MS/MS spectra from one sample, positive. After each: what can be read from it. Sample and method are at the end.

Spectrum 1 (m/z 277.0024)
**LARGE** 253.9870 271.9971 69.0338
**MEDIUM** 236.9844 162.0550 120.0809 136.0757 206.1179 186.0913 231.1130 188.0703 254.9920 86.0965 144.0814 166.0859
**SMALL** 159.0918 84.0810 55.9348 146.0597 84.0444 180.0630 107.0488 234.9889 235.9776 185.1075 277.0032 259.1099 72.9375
Low-mass fragments fit 107.0488 C7H7O+, 69.0338 C4H5O+. Elutes at 73 s.

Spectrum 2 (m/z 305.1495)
**LARGE** 144.0807 [C10H10N+] 100.0758 [C5H10NO+]
**MEDIUM** 146.0809 [C6H12NO3+] 86.0962 [C5H12N+] 84.0808 [C5H10N+] 259.1658 85.0284 [C4H5O2+] 116.0707 [C5H10NO2+] 276.1237 [C15H18NO4+ loss of CH3N]
**SMALL** 72.0808 [C4H10N+] 70.0653 [C4H8N+] 162.0545 [C9H8NO2+] 185.1074 [C12H13N2+] 287.1528 120.0803 [C8H10N+] 88.0394 [C3H6NO2+]
Tentative composition C16H21N2O4+. This ion alone may not settle the call. Elutes at 75 s.

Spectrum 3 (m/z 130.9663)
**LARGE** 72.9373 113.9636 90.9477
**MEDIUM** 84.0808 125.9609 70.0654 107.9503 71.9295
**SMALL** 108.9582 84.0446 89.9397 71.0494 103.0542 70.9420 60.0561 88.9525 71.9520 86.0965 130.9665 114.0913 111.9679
Reads as iron adduct ion (FeC2H5NO2+). Elutes at 77 s.

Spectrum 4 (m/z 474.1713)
**LARGE** 345.1306 [C15H17N6O4+] 86.0965 [C5H12N+]
**MEDIUM** 72.0810 [C4H10N+]
**SMALL** 129.1024 [C6H13N2O+] 147.0759 [C5H11N2O3+] 70.0655 [C4H8N+] 147.1115 327.1180 [C14H19N2O7+] 366.7847 404.4595 266.1008 359.2998 106.0808
[M+H]+ of C20H23N7O7; a weak lead is Folinic acid, Nc1nc(=O)c2c([nH]1)NCC(CNc1ccc(C(=O)NC(CCC(=O)O)C(=O)O)cc1)N2C=O or something close to it. Elutes at 82 s.
Chance of each structure for C20H23N7O7 [M+H]+: Folinic acid, Nc1nc(=O)c2c([nH]1)NCC(CNc1ccc(C(=O)NC(CCC(=O)O)C(=O)O)cc1)N2C=O, p=0.25 | 10-Formyltetrahydrofolate, Nc1nc2c(c(=O)[nH]1)NC(CN(C=O)c1ccc(C(=O)NC(CCC(=O)O)C(=O)O)cc1)CN2, p=0.12 | Nc1nc(O)c2c(n1)NC(CNc1ccc(C(=O)NC(CCC(=O)O)C(=O)O)cc1)CN2C=O, p=0.07 | CN1C(=O)c2nc(N)nc(=O)n2CC1CNc1ccc(C(=O)NC(CCC(=O)O)C(=O)O)cc1, p=0.05 | Nc1nc2c(c(=O)[nH]1)NC(CNc1ccc(C(=O)NC(CCC(=O)O)C(=O)O)cc1)CN2C=O, p=0.05 | none of these, p=0.46

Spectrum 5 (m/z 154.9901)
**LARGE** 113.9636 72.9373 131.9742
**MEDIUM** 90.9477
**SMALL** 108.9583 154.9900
Reads as inorganic or metal-containing ion. Elutes at 76 s.

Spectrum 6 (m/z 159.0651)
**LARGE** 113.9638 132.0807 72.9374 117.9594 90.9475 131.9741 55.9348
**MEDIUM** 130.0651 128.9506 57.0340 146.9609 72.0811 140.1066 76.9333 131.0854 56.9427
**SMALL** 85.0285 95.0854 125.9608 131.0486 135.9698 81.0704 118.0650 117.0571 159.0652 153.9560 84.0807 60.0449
Tentative composition C7H11O4+. The call may need more than this one scan. Some main peaks are unassigned, so the spectrum may be mixed. Elutes at 74 s.

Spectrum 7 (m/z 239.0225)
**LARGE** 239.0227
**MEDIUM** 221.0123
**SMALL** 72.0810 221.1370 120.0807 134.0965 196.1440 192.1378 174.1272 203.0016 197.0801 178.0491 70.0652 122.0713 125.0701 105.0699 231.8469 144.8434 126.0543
Precursor loses H2O to 221.0123. Elutes at 72 s.

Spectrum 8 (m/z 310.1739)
**LARGE** 310.1730 [C13H25N3NaO4+ (precursor)]
**MEDIUM** 70.0654 [C4H8N+] 86.0961 [C5H12N+]
**SMALL** 72.0811 [C4H10N+] 84.0807 [C5H10N+] 110.0713 [C5H8N3+] 213.1237 [C10H17N2O3+ loss of C3H8NNaO] 84.0447 [C4H6NO+] 64.9918 50.0356
Tentative composition C13H25N3NaO4+. Elutes at 83 s.

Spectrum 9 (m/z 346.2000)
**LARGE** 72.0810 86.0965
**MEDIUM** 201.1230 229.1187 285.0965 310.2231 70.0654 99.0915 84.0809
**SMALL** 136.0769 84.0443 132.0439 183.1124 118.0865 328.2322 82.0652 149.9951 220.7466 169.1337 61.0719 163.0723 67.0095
Precursor loses HCl to 310.2231. Low-mass fragments fit 169.1337 C9H17N2O+, 118.0865 C5H12NO2+, 99.0915 C5H11N2+, 86.0965 C5H12N+, 84.0809 C5H10N+, 84.0443 C4H6NO+, 82.0652 C5H8N+, 72.0810 C4H10N+, 70.0654 C4H8N+. Commonly read as 86.0965 (leucine or isoleucine immonium), though other structures fit. Elutes at 76 s.

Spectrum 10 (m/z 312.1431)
**LARGE** 118.0861 [C5H12NO2+] 165.0551 [C9H9O3+]
**MEDIUM** 195.0653 [C10H11O4+] 101.0596 [C5H9O2+] 120.0808 [C8H10N+] 70.0653 [C4H8N+] 86.0962 [C5H12N+] 100.0756 [C5H10NO+] 116.0704 [C5H10NO2+]
**SMALL** 84.0807 [C5H10N+] 129.1013 110.0715 71.8947 62.0743
Tentative composition C15H22NO6+. Elutes at 80 s.

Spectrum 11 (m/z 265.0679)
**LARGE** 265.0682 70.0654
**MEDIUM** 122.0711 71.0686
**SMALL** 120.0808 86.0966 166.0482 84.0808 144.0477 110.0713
Low-mass fragments fit 122.0711 C6H8N3+, 110.0713 C5H8N3+, 86.0966 C5H12N+, 84.0808 C5H10N+. Commonly read as 86.0966 (leucine or isoleucine immonium), 84.0808 (lysine or pipecolate immonium), though other structures fit. Elutes at 81 s.

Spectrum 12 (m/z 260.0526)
**LARGE** 260.0525 [C6H15NO8P+ (precursor)]
**MEDIUM** 236.9837 84.0809 [C5H10N+] 86.0964 [C5H12N+]
**SMALL** 147.1124 186.0164 [C3H9NO6P+ loss of C3H6O2] 129.1024 70.0653 [C4H8N+] 186.0909 89.0037
Tentative composition C6H15NO8P+. The call may need more than this one scan. Elutes at 84 s.
Chance of each structure for C6H14NO8P [M+H]+: glycero-3-phosphoserine, NC(COP(=O)(O)OCC(O)CO)C(=O)O, p=0.46 | none of these, p=0.54

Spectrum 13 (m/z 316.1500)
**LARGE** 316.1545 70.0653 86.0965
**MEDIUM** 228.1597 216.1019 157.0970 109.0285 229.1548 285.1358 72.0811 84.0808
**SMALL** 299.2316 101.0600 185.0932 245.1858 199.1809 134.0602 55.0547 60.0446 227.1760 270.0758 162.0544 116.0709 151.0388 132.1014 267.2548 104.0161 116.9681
Low-mass fragments fit 157.0970 C7H13N2O2+, 116.0709 C5H10NO2+, 109.0285 C6H5O2+, 101.0600 C5H9O2+, 86.0965 C5H12N+, 84.0808 C5H10N+, 72.0811 C4H10N+, 70.0653 C4H8N+, 60.0446 C2H6NO+, 55.0547 C4H7+. Commonly read as 86.0965 (leucine or isoleucine immonium), 84.0808 (lysine or pipecolate immonium), 70.0653 (proline immonium), though other structures fit. Ranked ion formulas (unconfirmed): C13H22N3O6+ 0.39. Elutes at 78 s.

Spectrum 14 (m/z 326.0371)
**LARGE** 326.0374 [C11H12N5O3S2+ (precursor)] 308.0264 [C11H10N5O2S2+ loss of H2O] 233.0369 261.0308 [C10H7N5O2S+•]
**MEDIUM** 70.0654 [C4H8N+] 246.0443 [C10H8N5OS+ loss of CH4O2S] 260.0222 213.1233 295.0186 [C10H9N5O2S2+•] 279.9955 [C9H6N5O2S2+ loss of C2H6O] 232.0284 [C9H6N5OS+ loss of C2H6O2S] 86.0963 234.0428
**SMALL** 279.0238 116.0704 150.0550 [C8H8NO2+] 262.0384 [C10H8N5O2S+ loss of CH4OS] 136.0749 [C8H10NO+] 183.1490 156.0764 211.1451 84.0809 110.0715 [C5H8N3+] 280.0275 309.0281 308.1581 132.0659 267.9526
Likely Urothion, CSc1c(C(O)CO)sc2nc3nc(N)[nH]c(=O)c3nc12 (C11H11N5O3S2, [M+H]+). Class: Pteridines and derivatives. Elutes at 81 s.
Chance of each structure for C11H11N5O3S2 [M+H]+: Urothion, CSc1c(C(O)CO)sc2nc3nc(N)[nH]c(=O)c3nc12, p=0.76 | none of these, p=0.24

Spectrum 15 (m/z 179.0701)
**LARGE** 179.0701 [C10H11O3+ (precursor)]
**MEDIUM** 123.0438 [C7H7O2+ loss of C3H4O] 108.0443 119.0490 [C8H7O+ loss of C2H4O2] 134.0597 160.0390 56.9652 151.0751 [C9H11O2+ loss of CO] 161.0596 [C10H9O2+ loss of H2O] 155.9748 91.0542 [C7H7+ loss of C3H4O3]
**SMALL** 152.0705 136.0394 119.0859 147.0434 [C9H7O2+ loss of CH4O] 151.0387 [C8H7O3+ loss of C2H4] 133.0648 [C9H9O+ loss of CH2O2] 134.0965 97.9911 136.0753 137.0604 [C8H9O2+ loss of C2H2O] 161.0963 161.0423 79.0544 [C6H7+] 106.0651 142.9658 72.9375 60.9771
C10H11O3+; most likely C10H10O3 as [M+H]+. No structure assigned. Elutes at 75 s.
Chance of each structure: Coniferyl aldehyde, COc1cc(C=CC=O)ccc1O as [M+H]+, p=0.07 | 3-(3-hydroxy-4-methoxyphenyl)prop-2-enal, COc1ccc(C=CC=O)cc1O as [M+H]+, p=0.04 | 3-(3,4-dihydroxyphenyl)-2-methylpropanoic acid, CC(Cc1ccc(O)c(O)c1)C(=O)O as [M+H-H2O]+, p=0.03 | none of these, p=0.86

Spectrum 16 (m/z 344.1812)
**LARGE** 70.0654 [C4H8N+] 185.0918 [C8H13N2O3+]
**MEDIUM** 86.0967 [C5H12N+] 72.0809 [C4H10N+] 284.1387
**SMALL** 167.0814 [C8H11N2O2+] 155.0814 [C7H11N2O2+] 309.1438 [C15H21N2O5+ loss of H2O + NH3] 229.1545 [C11H21N2O3+] 130.0655 [C9H8N+] 326.1602 213.0871 [C9H13N2O4+] 285.1416 84.0809 [C5H10N+] 254.2070 135.9147 132.9295 134.0465 143.1182 153.0650
[M+H]+ of C15H25N3O6; a weak lead is Asp-Pro-Ile, CCC(C)C(NC(=O)C1CCCN1C(=O)C(N)CC(=O)O)C(=O)O or something close to it. Elutes at 83 s.
Chance of each structure for C15H25N3O6 [M+H]+: Asp-Pro-Ile, CCC(C)C(NC(=O)C1CCCN1C(=O)C(N)CC(=O)O)C(=O)O, p=0.24 | Asp-Pro-Leu, CC(C)CC(NC(=O)C1CCCN1C(=O)C(N)CC(=O)O)C(=O)O, p=0.16 | none of these, p=0.60

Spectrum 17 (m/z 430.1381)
**LARGE** 136.0617 [C5H6N5+]
**MEDIUM** 145.0320 [C6H9O2S+] 163.0421 [C6H11O3S+] 298.0959 61.0111 [C2H5S+] 97.0283 [C5H5O2+]
**SMALL** 86.0964 [C5H12N+] 75.0265 [C3H7S+] 70.0654 [C4H8N+] 84.0809 398.1050 115.0387 72.0810 137.0650 430.1377 [C16H24N5O7S+ (precursor)] 185.1284
C16H24N5O7S+; most likely C16H23N5O7S as [M+H]+. No structure assigned. Class: 5'-deoxyribonucleosides. Elutes at 82 s.
Chance of each structure for C16H23N5O7S [M+H]+: CSCC1OC(n2cnc3c(NC4OC(CO)C(O)C4O)ncnc32)C(O)C1O (in silico), p=0.20 | none of these, p=0.80

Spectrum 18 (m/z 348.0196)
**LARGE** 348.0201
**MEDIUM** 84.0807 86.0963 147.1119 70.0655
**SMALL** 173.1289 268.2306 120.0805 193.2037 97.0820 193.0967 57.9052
Composition C11H11N5NaO3S2+; not identified further. This ion alone may not settle the call. Elutes at 82 s.

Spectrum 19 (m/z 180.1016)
**LARGE** 120.0807 [C8H10N+ loss of C2H4O2]
**MEDIUM** 161.0596
**SMALL** 56.9652 123.0438 [C7H7O2+ loss of C3H7N] 108.0441 [C6H6NO+ loss of C4H8O] 121.0841 121.0648 [C8H9O+ loss of C2H5NO] 180.1022 [C10H14NO2+ (precursor)] 134.0600 [C8H8NO+ loss of C2H6O] 151.0752 [C9H11O2+ loss of CH3N] 97.9912 116.9724 152.0703 135.0802 91.0542 119.0853
C10H14NO2+; most likely C10H13NO2 as [M+H]+. No structure assigned. Elutes at 80 s.

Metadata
Species: Homo sapiens
Acquired on: Q Exactive
Preparation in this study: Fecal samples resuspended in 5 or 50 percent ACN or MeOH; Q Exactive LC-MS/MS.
Extract: 50% methanol
Material: feces
Project: Fecal characterization test dataset
Keywords: feces
Accession: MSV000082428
